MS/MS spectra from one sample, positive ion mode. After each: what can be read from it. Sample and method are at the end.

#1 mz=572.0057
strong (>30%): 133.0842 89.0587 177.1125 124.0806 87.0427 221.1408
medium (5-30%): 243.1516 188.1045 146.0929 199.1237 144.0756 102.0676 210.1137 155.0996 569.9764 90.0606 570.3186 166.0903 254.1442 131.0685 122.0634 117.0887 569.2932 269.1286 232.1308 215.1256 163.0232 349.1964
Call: Small ions: 144.0756 C5H10N3O2+, 89.0587 C4H9O2+. Eluted at 3.9 min.

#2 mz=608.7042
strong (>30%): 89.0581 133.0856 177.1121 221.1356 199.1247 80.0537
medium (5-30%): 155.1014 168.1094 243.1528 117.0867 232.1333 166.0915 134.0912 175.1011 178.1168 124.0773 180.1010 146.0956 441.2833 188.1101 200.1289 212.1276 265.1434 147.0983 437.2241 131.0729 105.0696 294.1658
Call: Small ions: 146.0956 C10H12N+, 105.0696 C8H9+. Eluted at 4.0 min.

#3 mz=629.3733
strong (>30%): 215.1264 [C11H19O4+] 611.3665
medium (5-30%): 89.0580 259.1548 [C13H23O5+] 133.0830 629.3680 [precursor] 216.1301 177.1119 221.1385 [C10H21O5+] 144.0829 303.1741 [C22H23O+] 134.0921 621.6990 241.1407 612.3636 623.3582 185.1124 254.1455 301.8525 596.1215 624.0339 567.3342 [C27H51O12+ (loss of C2H6O2)] 210.1236
weak (<5%): 97.0644 [C6H9O+] 391.2332 [C19H35O8+] 131.0662 367.8776 600.6552
Call: Ion C29H57O14+, likely [M+H]+ of C29H56O14; structure open. This scan alone may not settle the call. Estimated probability 0.71. Eluted at 3.9 min.
Candidates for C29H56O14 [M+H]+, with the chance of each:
  0.35 C#CCOCCOCCOCCOCCOCCOCCOCCOCCOCCOCCOCCOCCOCCO
  0.65 something else

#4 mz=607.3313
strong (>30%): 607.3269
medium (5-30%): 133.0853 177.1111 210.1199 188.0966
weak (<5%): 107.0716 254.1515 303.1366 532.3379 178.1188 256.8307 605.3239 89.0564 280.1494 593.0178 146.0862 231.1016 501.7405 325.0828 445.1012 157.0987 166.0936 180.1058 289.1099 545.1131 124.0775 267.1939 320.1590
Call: Best ion formula, uncertain: C29H51O13+. This scan alone may not settle the call. Eluted at 3.9 min.

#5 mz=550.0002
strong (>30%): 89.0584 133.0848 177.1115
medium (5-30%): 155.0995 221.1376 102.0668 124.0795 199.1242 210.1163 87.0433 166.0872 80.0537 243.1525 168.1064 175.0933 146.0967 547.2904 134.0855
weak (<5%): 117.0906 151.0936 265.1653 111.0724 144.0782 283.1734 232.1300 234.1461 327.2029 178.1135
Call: Small ions: 146.0967 C10H12N+, 87.0433 C4H7O2+. Eluted at 3.9 min.

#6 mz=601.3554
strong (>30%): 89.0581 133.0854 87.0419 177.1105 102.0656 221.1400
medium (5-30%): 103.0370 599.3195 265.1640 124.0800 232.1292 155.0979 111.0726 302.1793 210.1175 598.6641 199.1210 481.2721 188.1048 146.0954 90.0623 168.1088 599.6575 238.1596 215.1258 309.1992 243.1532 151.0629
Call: Best ion formula, uncertain: C30H53N2O8S+. This scan alone may not settle the call. Eluted at 3.9 min.

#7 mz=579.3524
strong (>30%): 133.0854 177.1107 89.0585 221.1383 155.0995 199.1250
medium (5-30%): 124.0806 146.0942 102.0673 265.1657 [C12H25O6+] 166.0914 80.0540 168.1085 243.1501 87.0435 [C4H7O2+] 178.1158 188.1037 577.3126 327.1995 [C14H31O8+] 144.0754 576.9849 186.1185 131.0662 175.0909 276.1575 309.1844 [C21H25O2+] 577.6481 219.1181
Call: Best ion formula, uncertain: C32H51O9+. This scan alone may not settle the call. Estimated probability 0.86. Eluted at 3.9 min.

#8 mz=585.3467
strong (>30%): 215.1269 [C11H19O4+] 133.0862 [C6H13O3+] 89.0583 177.1113
medium (5-30%): 188.1050 585.3435 [precursor] 567.3367 [C27H51O12+ (loss of H2O)] 303.1793 [C15H27O6+] 259.1542 [C13H23O5+] 276.1595 166.0870 232.1281 216.1273 254.1401 221.1397 241.1436 [C13H21O4+] 347.2069 [C17H31O7+] 568.3442 102.0661 146.0957 210.1214 107.0709 [C4H11O3+] 579.6796 87.0421 320.1866 243.1378 [C16H19O2+] 239.1457 124.0824
Call: Ion C27H53O13+, likely [M+H]+ of C27H52O13; structure open. Estimated probability 0.77. Eluted at 3.9 min.
Candidates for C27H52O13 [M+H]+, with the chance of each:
  0.10 O=C(O)CCCCCCCC(=O)OCCOCCOCCOCCOCCOCCOCCOCCOCCO (in silico)
  0.06 C#CCOCCOCCOCCOCCOCCOCCOCCOCCOCCOCCOCCOCCO
  0.84 something else

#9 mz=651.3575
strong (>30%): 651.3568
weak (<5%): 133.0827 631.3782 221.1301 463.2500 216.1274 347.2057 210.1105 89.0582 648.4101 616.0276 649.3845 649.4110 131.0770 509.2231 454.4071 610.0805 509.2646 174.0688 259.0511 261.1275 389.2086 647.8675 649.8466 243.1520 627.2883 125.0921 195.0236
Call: Best ion formula, uncertain: C29H56NaO14+. This ion alone may not settle the call. Eluted at 3.9 min.

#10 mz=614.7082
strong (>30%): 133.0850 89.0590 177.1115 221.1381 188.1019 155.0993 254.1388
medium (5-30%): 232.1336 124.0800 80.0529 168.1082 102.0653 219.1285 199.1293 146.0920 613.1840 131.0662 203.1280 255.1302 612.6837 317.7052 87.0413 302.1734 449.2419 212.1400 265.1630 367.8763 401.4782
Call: Small ions: 102.0653 C3H8N3O+, 89.0590 C4H9O2+. Eluted at 4.0 min.

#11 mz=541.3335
strong (>30%): 89.0593 [C4H9O2+] 133.0857 [C6H13O3+] 177.1111 221.1415 215.1272 [C11H19O4+] 199.1270
medium (5-30%): 102.0678 80.0529 155.0980 146.0939 541.3264 144.0760 134.0857 276.1483 523.3080 175.0981 124.0806 125.0959 [C8H13O+] 184.1063 168.1090 163.0923 524.3254 137.0921 190.1208 135.0903 161.0895 188.1010 216.1340
Call: Best ion formula, uncertain: C27H50NaO9+. The call may need more than this one scan. Estimated probability 0.70. Eluted at 3.9 min.
Candidates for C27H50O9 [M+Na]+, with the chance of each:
  0.09 CCCCCCCCC(CC(=O)O)OC(=O)CC(CCCCCCC)OC1OC(C)C(O)C(O)C1O (in silico)
  0.03 CCCCCCCC(CC(=O)OC)OC(=O)CC(CCCCCCC)OC1OC(C)C(O)C(O)C1O (in silico)
  0.88 something else

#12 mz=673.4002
strong (>30%): 215.1263 [C11H19O4+] 655.3907 [C31H59O14+ (loss of H2O)]
medium (5-30%): 673.4026 [precursor] 133.0837 347.2027 125.0935 303.1751 [C22H23O+] 89.0587 [C4H9O2+] 259.1579 656.3883 216.1281 115.0715 177.1096 435.2574 [C21H39O9+] 241.1443 [C13H21O4+] 567.3384 [C27H51O12+] 479.2934 197.1140 142.0902
weak (<5%): 260.1548 215.2091 450.9523 634.0283 612.3729 661.6966 611.3503 669.8893 144.0750
Call: Best ion formula, uncertain: C31H61O15+. This scan alone may not settle the call. Estimated probability 0.80. Eluted at 4.0 min.

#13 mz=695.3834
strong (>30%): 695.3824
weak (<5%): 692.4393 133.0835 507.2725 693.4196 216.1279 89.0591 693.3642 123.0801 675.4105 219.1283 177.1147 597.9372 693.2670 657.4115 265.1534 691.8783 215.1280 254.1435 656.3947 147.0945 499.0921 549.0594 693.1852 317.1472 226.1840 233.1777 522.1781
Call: Best ion formula, uncertain: C31H60NaO15+. This ion alone may not settle the call. Eluted at 4.0 min.

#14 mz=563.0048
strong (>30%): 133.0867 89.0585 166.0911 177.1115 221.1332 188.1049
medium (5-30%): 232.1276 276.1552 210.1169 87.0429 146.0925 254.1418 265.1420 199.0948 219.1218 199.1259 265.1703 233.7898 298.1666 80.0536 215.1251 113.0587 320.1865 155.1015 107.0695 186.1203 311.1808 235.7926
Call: Small ions: 133.0867 C6H13O3+, 107.0695 C4H11O3+, 89.0585 C4H9O2+, 87.0429 C4H7O2+. Eluted at 3.9 min.

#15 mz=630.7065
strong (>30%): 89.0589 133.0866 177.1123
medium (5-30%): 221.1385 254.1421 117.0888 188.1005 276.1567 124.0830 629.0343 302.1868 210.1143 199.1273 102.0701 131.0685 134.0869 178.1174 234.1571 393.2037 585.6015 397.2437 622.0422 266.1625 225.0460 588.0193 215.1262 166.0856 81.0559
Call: Small ions: 133.0866 C6H13O3+, 89.0589 C4H9O2+. Eluted at 4.0 min.

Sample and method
Species: Homo sapiens
MS platform: maXis
Study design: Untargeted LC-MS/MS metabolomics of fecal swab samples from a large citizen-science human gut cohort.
Clinical group: unhealthy (not otherwise specified)
Extract: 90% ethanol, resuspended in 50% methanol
Material: feces
Title: AmericanGut3K dataset
